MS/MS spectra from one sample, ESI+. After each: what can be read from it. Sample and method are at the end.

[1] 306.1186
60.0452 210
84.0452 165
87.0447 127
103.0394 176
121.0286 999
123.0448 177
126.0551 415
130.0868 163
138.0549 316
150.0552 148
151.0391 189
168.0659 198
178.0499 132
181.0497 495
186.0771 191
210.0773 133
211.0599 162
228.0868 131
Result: Ion formula probably C12H20NO8+. Estimated probability 0.84. It comes off at 0.9 min.
Peak formulas, by exact mass: 60.0452 C2H6NO+ | 84.0452 C4H6NO+ | 87.0447 C4H7O2+ | 103.0394 C4H7O3+ | 121.0286 C7H5O2+ | 123.0448 C7H7O2+ | 126.0551 C6H8NO2+ | 130.0868 C6H12NO2+ | 138.0549 C7H8NO2+ | 150.0552 C8H8NO2+ | 151.0391 C8H7O3+ | 168.0659 C8H10NO3+ | 178.0499 C9H8NO3+ | 181.0497 C9H9O4+ | 186.0771 C8H12NO4+ | 210.0773 C10H12NO4+ loss of C2H8O4 | 211.0599 C10H11O5+ loss of C2H9NO3 | 228.0868 C10H14NO5+ loss of C2H6O3
Candidates, with the chance of each: COC(=O)C1(O)CC(O)C(NC(C)=O)C(C(O)C(O)CO)O1 as [M+H-H2O]+ 0.13 | COC1(C(=O)O)C=CC(NC(C)=O)C(C(O)C(O)CO)O1 as [M+H]+ 0.12 | COC(=O)C1=CC(O)C(NC(C)=O)C(C(O)C(O)CO)O1 as [M+H]+ 0.08 | CC(=O)NC1C(O)OC(CO)C(OC(C)=O)C1OC(C)=O as [M+H]+ 0.07 | not listed 0.60

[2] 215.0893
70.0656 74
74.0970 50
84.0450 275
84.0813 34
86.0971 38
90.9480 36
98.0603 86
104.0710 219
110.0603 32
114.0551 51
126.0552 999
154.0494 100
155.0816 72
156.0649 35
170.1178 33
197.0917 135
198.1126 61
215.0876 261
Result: Fragments with one fitting formula: 155.0816 C7H11N2O2+, 104.0710 C4H10NO2+, 98.0603 C5H8NO+, 84.0450 C4H6NO+, 70.0656 C4H8N+. Possible markers: 84.0450 (glutamate or glutamine fragment). It comes off at 1.0 min.

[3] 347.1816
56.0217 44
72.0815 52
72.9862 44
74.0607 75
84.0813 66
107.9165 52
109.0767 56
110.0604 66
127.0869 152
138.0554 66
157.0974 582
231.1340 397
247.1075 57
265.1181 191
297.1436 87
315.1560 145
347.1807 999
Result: Precursor loses CH4O to 315.1560. Ranked ion formulas (unconfirmed): C15H27N2O7+ 0.67. Assuming C15H27N2O7+: fragment formulas: 315.1560 C14H23N2O6+, 265.1181 C13H17N2O4+, 247.1075 C13H15N2O3+, 231.1340 C10H19N2O4+, 157.0974 C7H13N2O2+, 138.0554 C7H8NO2+, 127.0869 C6H11N2O+, 110.0604 C6H8NO+, 109.0767 C6H9N2+, 84.0813 C5H10N+, 74.0607 C3H8NO+, 72.0815 C4H10N+. It comes off at 1.0 min.

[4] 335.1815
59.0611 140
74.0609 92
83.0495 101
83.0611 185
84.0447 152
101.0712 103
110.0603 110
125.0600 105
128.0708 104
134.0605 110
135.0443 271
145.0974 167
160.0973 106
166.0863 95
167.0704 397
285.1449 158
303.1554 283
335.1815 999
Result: Ion formula probably C14H27N2O7+. Estimated probability 0.51. It comes off at 1.0 min.
Peak formulas, by exact mass: 59.0611 C2H7N2+ | 74.0609 C3H8NO+ | 83.0495 C5H7O+ | 83.0611 C4H7N2+ | 84.0447 C4H6NO+ | 101.0712 C4H9N2O+ | 110.0603 C6H8NO+ | 125.0600 C7H9O2+ | 128.0708 C6H10NO2+ | 134.0605 C8H8NO+ | 135.0443 C8H7O2+ | 145.0974 C6H13N2O2+ | 160.0973 C7H14NO3+ | 166.0863 C9H12NO2+ | 167.0704 C9H11O3+ | 285.1449 C13H21N2O5+ loss of CH6O2 | 303.1554 C13H23N2O6+ loss of CH4O | 335.1815 precursor

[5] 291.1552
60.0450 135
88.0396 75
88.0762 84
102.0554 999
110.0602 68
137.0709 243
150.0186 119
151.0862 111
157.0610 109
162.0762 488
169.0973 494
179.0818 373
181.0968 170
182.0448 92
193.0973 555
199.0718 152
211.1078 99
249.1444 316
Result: Ion formula probably C12H23N2O6+. This ion alone may not settle the call. Estimated probability 0.56. It comes off at 1.0 min.
Peak formulas, by exact mass: 60.0450 C2H6NO+ | 88.0396 C3H6NO2+ | 88.0762 C4H10NO+ | 102.0554 C4H8NO2+ | 110.0602 C6H8NO+ | 137.0709 C7H9N2O+ | 150.0186 C7H4NO3+ | 151.0862 C8H11N2O+ | 157.0610 C6H9N2O3+ | 162.0762 C6H12NO4+ | 169.0973 C8H13N2O2+ | 179.0818 C9H11N2O2+ | 181.0968 C9H13N2O2+ | 193.0973 C10H13N2O2+ loss of C2H10O4 | 211.1078 C10H15N2O3+ loss of C2H8O3 | 249.1444 C10H21N2O5+ loss of C2H2O

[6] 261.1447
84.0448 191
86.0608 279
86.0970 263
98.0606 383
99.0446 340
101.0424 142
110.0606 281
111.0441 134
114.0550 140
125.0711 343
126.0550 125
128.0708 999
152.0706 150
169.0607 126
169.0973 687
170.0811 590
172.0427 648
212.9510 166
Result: Ion formula probably C11H21N2O5+. Estimated probability 0.53. It comes off at 1.1 min.
Peak formulas, by exact mass: 84.0448 C4H6NO+ | 86.0608 C4H8NO+ | 86.0970 C5H12N+ | 98.0606 C5H8NO+ | 99.0446 C5H7O2+ | 110.0606 C6H8NO+ | 111.0441 C6H7O2+ | 114.0550 C5H8NO2+ | 125.0711 C6H9N2O+ | 126.0550 C6H8NO2+ | 128.0708 C6H10NO2+ | 152.0706 C8H10NO2+ | 169.0973 C8H13N2O2+ loss of C3H8O3 | 170.0811 C8H12NO3+ loss of C3H9NO2

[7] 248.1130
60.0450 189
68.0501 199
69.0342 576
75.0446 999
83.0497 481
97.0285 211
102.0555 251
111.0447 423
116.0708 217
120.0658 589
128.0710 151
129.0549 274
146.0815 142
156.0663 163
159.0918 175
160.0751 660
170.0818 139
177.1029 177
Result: Precursor loses C5H8O4 to 116.0708, C6H10O4 to 102.0555, C6H12O6 to 68.0501. Fragments with one fitting formula: 170.0818 C8H12NO3+, 156.0663 C7H10NO3+, 146.0815 C6H12NO3+, 129.0549 C6H9O3+, 128.0710 C6H10NO2+, 120.0658 C4H10NO3+, 116.0708 C5H10NO2+, 111.0447 C6H7O2+, 102.0555 C4H8NO2+, 97.0285 C5H5O2+, 83.0497 C5H7O+, 75.0446 C3H7O2+, 60.0450 C2H6NO+. It comes off at 1.1 min.

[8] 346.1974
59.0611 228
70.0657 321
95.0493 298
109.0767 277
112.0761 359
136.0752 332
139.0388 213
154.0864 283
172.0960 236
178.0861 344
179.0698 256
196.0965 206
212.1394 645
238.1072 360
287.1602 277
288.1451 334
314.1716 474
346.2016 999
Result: Precursor loses CH4O to 314.1716. Ranked ion formulas (unconfirmed): C15H28N3O6+ 0.88. Top candidate: [M+H]+ of C15H27N3O6. Assuming C15H28N3O6+: peaks explained: 314.1716 C14H24N3O5+, 288.1451 C13H22NO6+, 287.1602 C13H23N2O5+, 238.1072 C12H16NO4+, 212.1394 C10H18N3O2+, 196.0965 C10H14NO3+, 179.0698 C10H11O3+, 178.0861 C10H12NO2+, 154.0864 C8H12NO2+, 139.0388 C7H7O3+, 136.0752 C8H10NO+, 112.0761 C6H10NO+, 109.0767 C6H9N2+, 95.0493 C6H7O+, 70.0657 C4H8N+, 59.0611 C2H7N2+. It comes off at 1.1 min.

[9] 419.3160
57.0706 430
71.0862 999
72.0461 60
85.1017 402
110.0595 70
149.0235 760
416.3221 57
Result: Likely formula C26H42O4 ([M+H]+, ion C26H43O4+). Estimated probability 0.97. It comes off at 1.2 min.
Peak formulas, by exact mass: 57.0706 C4H9+ | 71.0862 C5H11+ | 85.1017 C6H13+ | 149.0235 C8H5O3+
Candidates for C26H42O4 [M+H]+, with the chance of each: Diisononyl phthalate, CC(C)CCCCCCOC(=O)c1ccccc1C(=O)OCCCCCCC(C)C 0.30 | Bis(3,5,5-trimethylhexyl) phthalate, CC(CCOC(=O)c1ccccc1C(=O)OCCC(C)CC(C)(C)C)CC(C)(C)C 0.05 | bis(2,4-dimethylheptyl) benzene-1,2-dicarboxylate, CCCC(C)CC(C)COC(=O)c1ccccc1C(=O)OCC(C)CC(C)CCC 0.03 | not listed 0.62

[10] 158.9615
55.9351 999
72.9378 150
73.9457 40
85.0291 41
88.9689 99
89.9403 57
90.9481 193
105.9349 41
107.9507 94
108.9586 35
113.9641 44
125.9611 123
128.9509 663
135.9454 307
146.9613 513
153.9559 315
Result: Likely inorganic or metal-containing ion. Estimated probability 0.80. It comes off at 1.2 min.

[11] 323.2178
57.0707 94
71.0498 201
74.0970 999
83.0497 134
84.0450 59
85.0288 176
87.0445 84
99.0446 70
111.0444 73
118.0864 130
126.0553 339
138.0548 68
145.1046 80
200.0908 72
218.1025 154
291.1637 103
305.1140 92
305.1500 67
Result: Fragments with one fitting formula: 118.0864 C5H12NO2+, 111.0444 C6H7O2+, 99.0446 C5H7O2+, 87.0445 C4H7O2+, 85.0288 C4H5O2+, 84.0450 C4H6NO+, 83.0497 C5H7O+, 74.0970 C4H12N+. Ranked ion formulas (unconfirmed): C14H31N2O6+ 0.36. It comes off at 1.2 min.

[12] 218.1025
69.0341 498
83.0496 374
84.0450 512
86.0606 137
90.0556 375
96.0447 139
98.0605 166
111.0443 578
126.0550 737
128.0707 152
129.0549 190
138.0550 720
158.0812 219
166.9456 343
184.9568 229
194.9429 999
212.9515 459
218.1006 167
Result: The ion is C9H16NO5+. Estimated probability 0.97. It comes off at 1.2 min.
Peak formulas, by exact mass: 69.0341 C4H5O+ | 83.0496 C5H7O+ | 84.0450 C4H6NO+ | 86.0606 C4H8NO+ | 90.0556 C3H8NO2+ | 96.0447 C5H6NO+ | 98.0605 C5H8NO+ | 111.0443 C6H7O2+ | 126.0550 C6H8NO2+ loss of C3H8O3 | 128.0707 C6H10NO2+ loss of C3H6O3 | 129.0549 C6H9O3+ loss of C3H7NO2 | 138.0550 C7H8NO2+ loss of C2H8O3 | 158.0812 C7H12NO3+ loss of C2H4O2 | 218.1006 precursor

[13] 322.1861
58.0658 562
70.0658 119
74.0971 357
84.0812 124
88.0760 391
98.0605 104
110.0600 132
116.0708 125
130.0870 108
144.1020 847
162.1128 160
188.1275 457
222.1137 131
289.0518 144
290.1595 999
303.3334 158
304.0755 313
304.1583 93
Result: Ion formula probably C14H28NO7+. Estimated probability 0.61. It comes off at 1.2 min.
Peak formulas, by exact mass: 58.0658 C3H8N+ | 70.0658 C4H8N+ | 74.0971 C4H12N+ | 84.0812 C5H10N+ | 88.0760 C4H10NO+ | 98.0605 C5H8NO+ | 110.0600 C6H8NO+ | 116.0708 C5H10NO2+ | 130.0870 C6H12NO2+ | 144.1020 C7H14NO2+ | 162.1128 C7H16NO3+ | 188.1275 C9H18NO3+ | 222.1137 C12H16NO3+ | 290.1595 C13H24NO6+ loss of CH4O
Candidates for C14H27NO7 [M+H]+, with the chance of each: COC1COC(OC2COCC(O)C2N(C)C)C(OC)C1O 0.13 | not listed 0.87

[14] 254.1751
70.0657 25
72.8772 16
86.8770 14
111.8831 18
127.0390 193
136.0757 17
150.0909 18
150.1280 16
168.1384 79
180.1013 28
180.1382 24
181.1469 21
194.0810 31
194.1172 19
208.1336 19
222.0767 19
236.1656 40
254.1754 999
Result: Ion formula probably C14H24NO3+. Estimated probability 0.66. It comes off at 1.3 min.
Peak formulas, by exact mass: 70.0657 C4H8N+ | 127.0390 C6H7O3+ | 136.0757 C8H10NO+ | 150.0909 C9H12NO+ | 150.1280 C10H16N+ | 168.1384 C10H18NO+ loss of C4H6O2 | 180.1382 C11H18NO+ loss of C3H6O2 | 194.1172 C11H16NO2+ loss of C3H8O | 208.1336 C12H18NO2+ loss of C2H6O | 236.1656 C14H22NO2+ loss of H2O | 254.1754 precursor

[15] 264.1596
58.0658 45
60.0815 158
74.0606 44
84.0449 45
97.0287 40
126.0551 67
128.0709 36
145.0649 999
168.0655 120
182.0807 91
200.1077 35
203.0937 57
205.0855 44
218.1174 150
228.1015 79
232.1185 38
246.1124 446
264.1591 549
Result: Ion formula probably C15H22NO3+. Estimated probability 0.82. It comes off at 1.3 min.
Peak formulas, by exact mass: 58.0658 C3H8N+ | 60.0815 C3H10N+ | 74.0606 C3H8NO+ | 84.0449 C4H6NO+ | 97.0287 C5H5O2+ | 126.0551 C6H8NO2+ | 145.0649 C10H9O+ | 168.0655 C8H10NO3+ loss of C7H12 | 182.0807 C9H12NO3+ loss of C6H10 | 205.0855 C12H13O3+ loss of C3H9N | 218.1174 C13H16NO2+ loss of C2H6O | 264.1591 precursor

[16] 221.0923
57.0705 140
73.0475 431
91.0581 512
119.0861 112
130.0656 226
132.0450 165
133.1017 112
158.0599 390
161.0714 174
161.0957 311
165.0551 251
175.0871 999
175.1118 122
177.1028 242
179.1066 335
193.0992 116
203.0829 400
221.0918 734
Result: Likely formula C11H12N2O3 ([M+H]+, ion C11H13N2O3+). Estimated probability 0.87. It comes off at 1.3 min.
Peak formulas, by exact mass: 57.0705 C4H9+ | 119.0861 C9H11+ | 130.0656 C9H8N+ loss of C2H5NO3 | 132.0450 C8H6NO+ loss of C3H7NO2 | 133.1017 C10H13+ loss of CN2O3 | 158.0599 C10H8NO+ loss of CH5NO2 | 161.0714 C9H9N2O+ loss of C2H4O2 | 165.0551 C9H9O3+ loss of C2H4N2 | 175.0871 C10H11N2O+ loss of CH2O2 | 177.1028 C10H13N2O+ loss of CO2 | 221.0918 precursor
Candidates for C11H12N2O3 [M+H]+, with the chance of each: Oxindolylalanine, NC(CC1C(=O)Nc2ccccc21)C(=O)O 0.47 | O=C(O)C1CC2c3ccccc3NOC2N1 0.04 | not listed 0.49

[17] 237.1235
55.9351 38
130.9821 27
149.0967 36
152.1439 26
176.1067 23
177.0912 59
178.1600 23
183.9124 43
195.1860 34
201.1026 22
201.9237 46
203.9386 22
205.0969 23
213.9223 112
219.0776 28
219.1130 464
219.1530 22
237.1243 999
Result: Likely formula C12H16N2O3 ([M+H]+, ion C12H17N2O3+). Estimated probability 0.70. It comes off at 1.3 min.
Peak formulas, by exact mass: 149.0967 C10H13O+ loss of C2H4N2O2 | 176.1067 C11H14NO+ loss of CH3NO2 | 177.0912 C11H13O2+ loss of CH4N2O | 201.1026 C12H13N2O+ loss of 2 H2O | 205.0969 C11H13N2O2+ loss of CH4O | 219.1130 C12H15N2O2+ loss of H2O | 237.1243 precursor
Candidates for C12H16N2O3 [M+H]+, with the chance of each: Cyclobarbital, CCC1(C2=CCCCC2)C(=O)NC(=O)NC1=O 0.47 | not listed 0.53

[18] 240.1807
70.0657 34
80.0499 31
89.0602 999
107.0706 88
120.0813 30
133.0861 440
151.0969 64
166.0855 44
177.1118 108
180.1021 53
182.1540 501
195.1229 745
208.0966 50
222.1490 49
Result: Ion formula probably C10H26NO5+. Estimated probability 0.68. It comes off at 1.3 min.
Peak formulas, by exact mass: 89.0602 C4H9O2+ | 107.0706 C4H11O3+ | 151.0969 C6H15O4+ loss of C4H11NO | 177.1118 C8H17O4+ loss of C2H9NO | 195.1229 C8H19O5+ loss of C2H7N
Candidates for C10H22O5 [M+NH4]+, with the chance of each: 3,6,9,12-Tetraoxatetradecan-1-ol, CCOCCOCCOCCOCCO 0.30 | not listed 0.70

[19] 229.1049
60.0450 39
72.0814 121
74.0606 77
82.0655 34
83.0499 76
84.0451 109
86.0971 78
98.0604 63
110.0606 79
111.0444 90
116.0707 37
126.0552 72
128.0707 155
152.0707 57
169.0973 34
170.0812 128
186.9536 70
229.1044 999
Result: Fragments with one fitting formula: 170.0812 C8H12NO3+, 169.0973 C8H13N2O2+, 152.0707 C8H10NO2+, 110.0606 C6H8NO+, 98.0604 C5H8NO+, 82.0655 C5H8N+, 74.0606 C3H8NO+, 60.0450 C2H6NO+. It comes off at 1.4 min.

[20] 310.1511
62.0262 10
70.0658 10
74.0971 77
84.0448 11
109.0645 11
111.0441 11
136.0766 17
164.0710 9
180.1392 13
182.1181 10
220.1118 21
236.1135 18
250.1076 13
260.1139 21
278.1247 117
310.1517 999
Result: Precursor loses CH4O to 278.1247. Fragments with one fitting formula: 111.0441 C6H7O2+, 84.0448 C4H6NO+, 74.0971 C4H12N+. It comes off at 1.4 min.

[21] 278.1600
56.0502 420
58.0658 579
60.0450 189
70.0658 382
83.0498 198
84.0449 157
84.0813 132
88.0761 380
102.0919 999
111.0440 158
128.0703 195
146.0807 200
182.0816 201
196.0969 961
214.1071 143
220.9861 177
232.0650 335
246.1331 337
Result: Likely formula C12H23NO6 ([M+H]+, ion C12H24NO6+). A better scan would help confirm this. Estimated probability 0.86. It comes off at 1.4 min.
Peak formulas, by exact mass: 56.0502 C3H6N+ | 58.0658 C3H8N+ | 60.0450 C2H6NO+ | 70.0658 C4H8N+ | 83.0498 C5H7O+ | 84.0449 C4H6NO+ | 84.0813 C5H10N+ | 88.0761 C4H10NO+ | 102.0919 C5H12NO+ | 111.0440 C6H7O2+ | 128.0703 C6H10NO2+ | 146.0807 C6H12NO3+ | 182.0816 C9H12NO3+ loss of C3H12O3 | 196.0969 C10H14NO3+ loss of C2H10O3 | 214.1071 C10H16NO4+ loss of C2H8O2

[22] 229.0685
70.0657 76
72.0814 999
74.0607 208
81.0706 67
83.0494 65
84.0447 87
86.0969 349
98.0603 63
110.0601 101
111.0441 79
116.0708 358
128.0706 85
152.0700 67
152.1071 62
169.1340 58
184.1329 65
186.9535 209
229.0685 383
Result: Fragments with one fitting formula: 110.0601 C6H8NO+, 98.0603 C5H8NO+, 84.0447 C4H6NO+, 83.0494 C5H7O+, 70.0657 C4H8N+. It comes off at 1.4 min.

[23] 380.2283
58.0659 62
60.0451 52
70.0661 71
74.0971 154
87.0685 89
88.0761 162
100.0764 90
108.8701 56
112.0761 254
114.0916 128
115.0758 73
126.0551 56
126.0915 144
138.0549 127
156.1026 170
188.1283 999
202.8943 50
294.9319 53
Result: Ranked ion formulas (unconfirmed): C17H34NO8+ 0.67. Assuming C17H34NO8+: fragments: 188.1283 C9H18NO3+, 156.1026 C8H14NO2+, 115.0758 C6H11O2+. It comes off at 1.4 min.

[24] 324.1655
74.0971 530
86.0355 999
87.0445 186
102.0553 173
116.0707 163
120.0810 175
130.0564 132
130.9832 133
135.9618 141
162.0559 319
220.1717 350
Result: Fragments with one fitting formula: 120.0810 C8H10N+, 116.0707 C5H10NO2+, 102.0553 C4H8NO2+, 87.0445 C4H7O2+. Possible markers: 120.0810 (phenylalanine immonium). It comes off at 1.4 min.

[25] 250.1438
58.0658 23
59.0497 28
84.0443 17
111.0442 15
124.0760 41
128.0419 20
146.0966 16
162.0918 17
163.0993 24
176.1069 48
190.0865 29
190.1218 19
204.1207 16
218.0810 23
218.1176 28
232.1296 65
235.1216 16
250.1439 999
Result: The ion is C14H20NO3+. Estimated probability 0.95. It comes off at 1.4 min.
Peak formulas, by exact mass: 58.0658 C3H8N+ | 59.0497 C3H7O+ | 84.0443 C4H6NO+ | 111.0442 C6H7O2+ | 124.0760 C7H10NO+ | 146.0966 C10H12N+ | 162.0918 C10H12NO+ loss of C4H8O2 | 163.0993 C10H13NO+• | 176.1069 C11H14NO+ loss of C3H6O2 | 190.0865 C11H12NO2+ loss of C3H8O | 218.1176 C13H16NO2+ loss of CH4O | 235.1216 C13H17NO3+• | 250.1439 precursor

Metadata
Source given for the study: environmental samples
Acquired on: Q Exactive HF
Preparation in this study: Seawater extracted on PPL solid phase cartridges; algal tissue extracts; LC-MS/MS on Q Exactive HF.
Run details: material: seawater dissolved organic matter; setting: kelp forest site 1; extract: PPL solid phase extraction; water position: Benthos
Dataset: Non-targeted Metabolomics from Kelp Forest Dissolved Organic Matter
